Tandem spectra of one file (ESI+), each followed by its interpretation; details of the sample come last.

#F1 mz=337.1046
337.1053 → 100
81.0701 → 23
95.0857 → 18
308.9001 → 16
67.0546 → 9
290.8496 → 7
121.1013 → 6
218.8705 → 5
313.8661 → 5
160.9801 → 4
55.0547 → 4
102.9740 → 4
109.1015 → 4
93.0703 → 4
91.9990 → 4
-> C18H18NaO5+; most likely C18H18O5 as [M+Na]+. No structure assigned. Estimated probability 0.78. Elutes at 468 s.
Annotated peaks: 337.1053 = C18H18NaO5+ (precursor) | 121.1013 = C9H13+ | 109.1015 = C8H13+ | 95.0857 = C7H11+ | 93.0703 = C7H9+ | 81.0701 = C6H9+ | 67.0546 = C5H7+ | 55.0547 = C4H7+

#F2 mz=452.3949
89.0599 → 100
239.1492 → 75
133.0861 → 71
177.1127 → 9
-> Likely CCCCCCCCCCCCCCOCCOCCOCCOCCOCCO or a close isomer (C24H50O6, [M+NH4]+). Likely class: Organooxygen compounds. Estimated probability 0.75. Elutes at 469 s.
Annotated peaks: 239.1492 = C10H23O6+
Structure candidates for C24H50O6 [M+NH4]+, most likely first: CCCCCCCCCCCCCCOCCOCCOCCOCCOCCO: 0.75 | none of these: 0.25

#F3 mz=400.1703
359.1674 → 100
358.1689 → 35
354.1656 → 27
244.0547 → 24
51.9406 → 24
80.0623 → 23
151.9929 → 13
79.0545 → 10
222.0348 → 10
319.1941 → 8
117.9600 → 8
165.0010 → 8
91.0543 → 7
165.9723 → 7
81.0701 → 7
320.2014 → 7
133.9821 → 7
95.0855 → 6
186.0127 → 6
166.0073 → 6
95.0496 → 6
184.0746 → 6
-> Precursor loses CH2O2 to 354.1656. Low-mass fragments fit 95.0855 C7H11+, 95.0496 C6H7O+, 91.0543 C7H7+, 81.0701 C6H9+, 79.0545 C6H7+. Elutes at 469 s.

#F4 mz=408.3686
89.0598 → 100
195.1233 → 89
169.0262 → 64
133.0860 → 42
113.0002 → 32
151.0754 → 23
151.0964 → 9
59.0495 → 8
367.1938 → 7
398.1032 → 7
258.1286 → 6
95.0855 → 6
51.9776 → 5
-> Best ion formula, uncertain: C22H50NO5+. Likely class: Organooxygen compounds. Estimated probability 0.66. Elutes at 471 s.
Annotated peaks: 195.1233 = C8H19O5+ | 151.0964 = C6H15O4+ | 95.0855 = C7H11+ | 59.0495 = C3H7O+
Structure candidates for C22H46O5 [M+NH4]+, most likely first: 2-[2-[2-(2-tetradecoxyethoxy)ethoxy]ethoxy]ethanol, CCCCCCCCCCCCCCOCCOCCOCCOCCO: 0.28 | CCCCCCCCCCCCC(C)OCCOCCOCCOCCO (in silico): 0.03 | none of these: 0.69

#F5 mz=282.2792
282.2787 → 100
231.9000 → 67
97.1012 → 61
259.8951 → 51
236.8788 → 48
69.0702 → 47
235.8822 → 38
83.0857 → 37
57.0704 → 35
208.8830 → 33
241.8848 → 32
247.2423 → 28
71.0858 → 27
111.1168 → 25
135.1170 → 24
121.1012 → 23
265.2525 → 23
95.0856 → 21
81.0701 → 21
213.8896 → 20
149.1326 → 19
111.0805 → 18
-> Ion formula C18H36NO+; adduct and structure open. Likely class: Fatty Acyls. Estimated probability 0.97. Elutes at 471 s.
Annotated peaks: 282.2787 = C18H36NO+ (precursor) | 265.2525 = C18H33O+ (loss of NH3) | 247.2423 = C18H31+ (loss of H2O + NH3) | 149.1326 = C11H17+ | 135.1170 = C10H15+ | 121.1012 = C9H13+ | 111.1168 = C8H15+ | 111.0805 = C7H11O+ | 97.1012 = C7H13+ | 95.0856 = C7H11+ | 83.0857 = C6H11+ | 81.0701 = C6H9+ | 71.0858 = C5H11+ | 69.0702 = C5H9+ | 57.0704 = C4H9+

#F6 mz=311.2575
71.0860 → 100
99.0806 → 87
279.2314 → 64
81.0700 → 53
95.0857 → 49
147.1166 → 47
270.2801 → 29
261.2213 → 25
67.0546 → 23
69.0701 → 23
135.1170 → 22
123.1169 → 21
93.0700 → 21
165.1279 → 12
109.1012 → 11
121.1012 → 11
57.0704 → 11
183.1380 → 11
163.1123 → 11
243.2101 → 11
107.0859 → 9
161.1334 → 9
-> Tentatively the lipid FA 18:2;O methyl ester (C19H34O3, [M+H]+). Estimated probability 0.64. Elutes at 471 s.
Annotated peaks: 279.2314 = C18H31O2+ (loss of CH4O) | 261.2213 = C18H29O+ (loss of CH6O2) | 243.2101 = C18H27+ (loss of CH8O3) | 183.1380 = C11H19O2+ | 165.1279 = C11H17O+ | 163.1123 = C11H15O+ | 161.1334 = C12H17+ | 147.1166 = C11H15+ | 135.1170 = C10H15+ | 123.1169 = C9H15+ | 121.1012 = C9H13+ | 109.1012 = C8H13+ | 107.0859 = C8H11+ | 99.0806 = C6H11O+ | 95.0857 = C7H11+ | 93.0700 = C7H9+ | 81.0700 = C6H9+ | 71.0860 = C5H11+ | 69.0701 = C5H9+ | 67.0546 = C5H7+ | 57.0704 = C4H9+

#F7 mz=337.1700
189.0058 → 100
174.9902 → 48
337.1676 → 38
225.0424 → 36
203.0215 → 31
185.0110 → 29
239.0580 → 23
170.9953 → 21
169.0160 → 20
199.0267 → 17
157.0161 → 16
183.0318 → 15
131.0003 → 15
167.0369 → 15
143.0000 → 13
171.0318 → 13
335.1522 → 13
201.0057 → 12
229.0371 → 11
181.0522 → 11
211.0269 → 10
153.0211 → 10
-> Reads as nickel adduct ion (NiC15H35O2S+). Estimated probability 0.66. Elutes at 471 s.

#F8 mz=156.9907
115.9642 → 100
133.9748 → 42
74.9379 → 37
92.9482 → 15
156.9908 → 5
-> Likely inorganic or metal-containing ion. Estimated probability 0.80. Elutes at 473 s.

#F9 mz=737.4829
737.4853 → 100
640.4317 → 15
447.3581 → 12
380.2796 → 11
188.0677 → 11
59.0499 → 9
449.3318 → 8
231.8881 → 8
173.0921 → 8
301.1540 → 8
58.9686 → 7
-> C40H66N4NaO7+; most likely C40H66N4O7 as [M+Na]+. No structure assigned. Likely class: Polypeptides. This ion alone may not settle the call. Estimated probability 0.83. Elutes at 473 s.
Annotated peaks: 737.4853 = C40H66N4NaO7+ (precursor) | 449.3318 = C21H45N4O6+ | 173.0921 = C7H13N2O3+ | 59.0499 = C3H7O+

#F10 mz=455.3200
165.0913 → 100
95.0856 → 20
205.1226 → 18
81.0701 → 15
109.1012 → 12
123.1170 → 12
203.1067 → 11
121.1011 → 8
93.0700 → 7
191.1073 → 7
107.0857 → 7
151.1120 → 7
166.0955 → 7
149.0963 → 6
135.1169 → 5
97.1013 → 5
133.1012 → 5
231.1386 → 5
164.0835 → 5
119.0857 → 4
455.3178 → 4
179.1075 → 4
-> Tentative formulas, best first: C26H47O4S+ (96% of fragment height); C22H47O9+ (96% of fragment height). Low-mass fragments fit 151.1120 C10H15O+, 135.1169 C10H15+, 123.1170 C9H15+, 121.1011 C9H13+, 109.1012 C8H13+, 107.0857 C8H11+, 95.0856 C7H11+, 93.0700 C7H9+, 81.0701 C6H9+. Elutes at 474 s.

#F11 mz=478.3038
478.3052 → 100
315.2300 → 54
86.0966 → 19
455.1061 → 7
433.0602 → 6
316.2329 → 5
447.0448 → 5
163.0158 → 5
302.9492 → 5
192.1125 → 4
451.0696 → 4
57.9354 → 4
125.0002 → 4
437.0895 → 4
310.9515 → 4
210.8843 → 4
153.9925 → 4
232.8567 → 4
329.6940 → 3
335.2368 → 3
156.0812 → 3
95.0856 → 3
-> Low-mass fragments fit 156.0812 C11H10N+, 95.0856 C7H11+, 86.0966 C5H12N+. Possible markers: 86.0966 (leucine or isoleucine immonium). Elutes at 474 s.

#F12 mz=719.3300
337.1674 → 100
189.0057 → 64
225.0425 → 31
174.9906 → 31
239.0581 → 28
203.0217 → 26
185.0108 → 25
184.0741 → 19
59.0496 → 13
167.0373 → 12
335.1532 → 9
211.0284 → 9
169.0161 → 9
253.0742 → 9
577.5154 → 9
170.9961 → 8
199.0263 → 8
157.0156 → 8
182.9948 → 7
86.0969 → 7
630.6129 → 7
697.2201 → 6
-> Low-mass fragments fit 86.0969 C5H12N+, 59.0496 C3H7O+. Elutes at 475 s.

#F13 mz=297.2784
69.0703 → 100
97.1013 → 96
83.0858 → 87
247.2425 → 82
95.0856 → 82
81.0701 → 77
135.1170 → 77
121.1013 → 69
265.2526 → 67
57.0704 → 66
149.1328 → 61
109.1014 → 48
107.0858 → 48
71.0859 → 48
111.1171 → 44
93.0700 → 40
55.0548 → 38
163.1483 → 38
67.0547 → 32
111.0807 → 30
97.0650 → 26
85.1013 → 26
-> Tentatively the lipid FA 18:1 methyl ester (C19H36O2, [M+H]+). Estimated probability 0.65. Elutes at 476 s.
Annotated peaks: 265.2526 = C18H33O+ (loss of CH4O) | 247.2425 = C18H31+ (loss of CH6O2) | 163.1483 = C12H19+ | 149.1328 = C11H17+ | 135.1170 = C10H15+ | 121.1013 = C9H13+ | 111.1171 = C8H15+ | 111.0807 = C7H11O+ | 109.1014 = C8H13+ | 107.0858 = C8H11+ | 97.1013 = C7H13+ | 97.0650 = C6H9O+ | 95.0856 = C7H11+ | 93.0700 = C7H9+ | 85.1013 = C6H13+ | 83.0858 = C6H11+ | 81.0701 = C6H9+ | 71.0859 = C5H11+ | 69.0703 = C5H9+ | 67.0547 = C5H7+ | 57.0704 = C4H9+ | 55.0548 = C4H7+

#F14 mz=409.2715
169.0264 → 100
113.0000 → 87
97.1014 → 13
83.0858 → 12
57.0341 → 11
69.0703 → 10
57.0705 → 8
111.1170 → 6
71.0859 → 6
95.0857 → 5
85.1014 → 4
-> C20H42O6P+; most likely C20H41O6P as [M+H]+. No structure assigned. Estimated probability 0.90. Elutes at 477 s.
Annotated peaks: 169.0264 = C4H10O5P+ | 113.0000 = CH6O4P+ | 111.1170 = C8H15+ | 97.1014 = C7H13+ | 95.0857 = C7H11+ | 85.1014 = C6H13+ | 83.0858 = C6H11+ | 71.0859 = C5H11+ | 69.0703 = C5H9+ | 57.0705 = C4H9+ | 57.0341 = C3H5O+
Structure candidates for C20H41O6P [M+H]+, most likely first: CCCCCCCCCCCCCCCC1OCC(COP(=O)(O)OC)O1 (in silico): 0.19 | none of these: 0.81

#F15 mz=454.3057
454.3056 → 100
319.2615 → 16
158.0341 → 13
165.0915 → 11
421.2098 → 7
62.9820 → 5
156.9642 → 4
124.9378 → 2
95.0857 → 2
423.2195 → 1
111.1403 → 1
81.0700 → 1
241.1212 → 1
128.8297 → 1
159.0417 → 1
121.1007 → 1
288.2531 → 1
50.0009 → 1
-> Low-mass fragments fit 121.1007 C9H13+, 95.0857 C7H11+, 81.0700 C6H9+. Elutes at 477 s.

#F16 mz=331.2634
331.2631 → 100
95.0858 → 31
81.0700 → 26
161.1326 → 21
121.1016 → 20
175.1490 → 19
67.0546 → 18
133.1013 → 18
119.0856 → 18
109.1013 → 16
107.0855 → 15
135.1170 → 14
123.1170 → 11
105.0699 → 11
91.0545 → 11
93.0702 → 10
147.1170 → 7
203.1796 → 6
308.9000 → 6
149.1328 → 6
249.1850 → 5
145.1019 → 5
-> Tentatively the lipid FA 22:4;O (C22H36O3, [M+H-H2O]+). Estimated probability 0.83. Elutes at 477 s.
Annotated peaks: 331.2631 = C22H35O2+ (precursor) | 249.1850 = C16H25O2+ (loss of C6H10) | 203.1796 = C15H23+ | 175.1490 = C13H19+ | 161.1326 = C12H17+ | 149.1328 = C11H17+ | 147.1170 = C11H15+ | 145.1019 = C11H13+ | 135.1170 = C10H15+ | 133.1013 = C10H13+ | 123.1170 = C9H15+ | 121.1016 = C9H13+ | 119.0856 = C9H11+ | 109.1013 = C8H13+ | 107.0855 = C8H11+ | 105.0699 = C8H9+ | 95.0858 = C7H11+ | 93.0702 = C7H9+ | 91.0545 = C7H7+ | 81.0700 = C6H9+ | 67.0546 = C5H7+

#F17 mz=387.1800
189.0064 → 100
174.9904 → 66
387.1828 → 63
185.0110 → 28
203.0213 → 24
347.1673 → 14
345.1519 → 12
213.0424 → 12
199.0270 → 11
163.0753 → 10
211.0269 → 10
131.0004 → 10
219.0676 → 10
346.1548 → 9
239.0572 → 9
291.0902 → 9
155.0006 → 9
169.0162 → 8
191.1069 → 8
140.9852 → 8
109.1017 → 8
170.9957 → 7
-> Likely metal adduct ion. This scan alone may not settle the call. Estimated probability 0.81. Elutes at 478 s.

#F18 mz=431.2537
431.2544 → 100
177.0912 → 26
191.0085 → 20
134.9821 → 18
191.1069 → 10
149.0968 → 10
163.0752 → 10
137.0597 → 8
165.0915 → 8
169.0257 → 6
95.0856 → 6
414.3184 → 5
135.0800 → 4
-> Best ion formula, uncertain: C20H41NaO6P+. This scan alone may not settle the call. Estimated probability 0.75. Elutes at 478 s.
Annotated peaks: 431.2544 = C20H41NaO6P+ (precursor) | 191.1069 = C12H15O2+ | 191.0085 = C4H9NaO5P+ | 177.0912 = C11H13O2+ | 165.0915 = C10H13O2+ | 163.0752 = C10H11O2+ | 149.0968 = C10H13O+ | 137.0597 = C8H9O2+ | 135.0800 = C9H11O+ | 134.9821 = CH5NaO4P+ | 95.0856 = C7H11+
Structure candidates for C20H41O6P [M+Na]+, most likely first: CCCCCCCCCCCCCCCC1OCC(COP(=O)(O)OC)O1 (in silico): 0.12 | none of these: 0.88

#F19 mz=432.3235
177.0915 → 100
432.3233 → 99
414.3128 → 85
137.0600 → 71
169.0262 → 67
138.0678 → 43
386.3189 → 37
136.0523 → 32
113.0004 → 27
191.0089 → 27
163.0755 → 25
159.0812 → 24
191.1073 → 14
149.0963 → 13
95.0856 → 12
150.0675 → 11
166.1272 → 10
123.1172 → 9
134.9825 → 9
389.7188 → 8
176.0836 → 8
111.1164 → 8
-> Tentative formulas, best first: C23H47NO4P+ (78% of fragment height); C25H42N3O3+ (73% of fragment height). Precursor loses H2O to 414.3128, CH2O2 to 386.3189. Low-mass fragments fit 123.1172 C9H15+, 111.1164 C8H15+, 95.0856 C7H11+. Elutes at 478 s.

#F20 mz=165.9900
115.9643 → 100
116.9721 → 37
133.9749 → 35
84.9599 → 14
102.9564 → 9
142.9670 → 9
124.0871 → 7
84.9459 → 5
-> Likely inorganic or metal-containing ion. Estimated probability 0.80. Elutes at 479 s.

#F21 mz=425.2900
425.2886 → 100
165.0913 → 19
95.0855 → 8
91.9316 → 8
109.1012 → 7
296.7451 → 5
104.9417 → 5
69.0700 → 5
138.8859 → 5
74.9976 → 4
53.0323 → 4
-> Best ion formula, uncertain: C24H41O6+. Estimated probability 0.72. Elutes at 480 s.
Annotated peaks: 425.2886 = C24H41O6+ (precursor) | 165.0913 = C10H13O2+ | 109.1012 = C8H13+ | 95.0855 = C7H11+ | 69.0700 = C5H9+
Structure candidates for C24H40O6 [M+H]+, most likely first: CCOC(=O)CC12CCC(O1)C(C)(CCCC(C)C(CC=C(C)C)OC(C)=O)OC2: 0.16 | C=C(C)CCC(OC(C)=O)C(C)CCCC1(C)OCC2(CC(=O)OCC)CCC1O2: 0.12 | none of these: 0.72

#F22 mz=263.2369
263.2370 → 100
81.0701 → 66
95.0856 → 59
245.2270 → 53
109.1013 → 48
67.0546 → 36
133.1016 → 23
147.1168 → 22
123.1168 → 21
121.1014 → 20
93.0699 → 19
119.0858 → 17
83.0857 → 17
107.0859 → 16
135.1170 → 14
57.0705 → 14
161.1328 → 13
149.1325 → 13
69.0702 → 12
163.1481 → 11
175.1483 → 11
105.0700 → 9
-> Ion formula C18H31O+; adduct and structure open. Estimated probability 1.00. Elutes at 481 s.
Annotated peaks: 263.2370 = C18H31O+ (precursor) | 245.2270 = C18H29+ (loss of H2O) | 175.1483 = C13H19+ (loss of C5H12O) | 163.1481 = C12H19+ | 161.1328 = C12H17+ | 149.1325 = C11H17+ | 147.1168 = C11H15+ | 135.1170 = C10H15+ | 133.1016 = C10H13+ | 123.1168 = C9H15+ | 121.1014 = C9H13+ | 119.0858 = C9H11+ | 109.1013 = C8H13+ | 107.0859 = C8H11+ | 105.0700 = C8H9+ | 95.0856 = C7H11+ | 93.0699 = C7H9+ | 83.0857 = C6H11+ | 81.0701 = C6H9+ | 69.0702 = C5H9+ | 67.0546 = C5H7+ | 57.0705 = C4H9+

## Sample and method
Sample origin: Mus musculus
Acquired on: Q Exactive
Extract: methanol-water (1:1)
Method: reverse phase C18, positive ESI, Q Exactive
Data set: ABX 3D Mouse Plates 1-16
Tags: 3DMouse
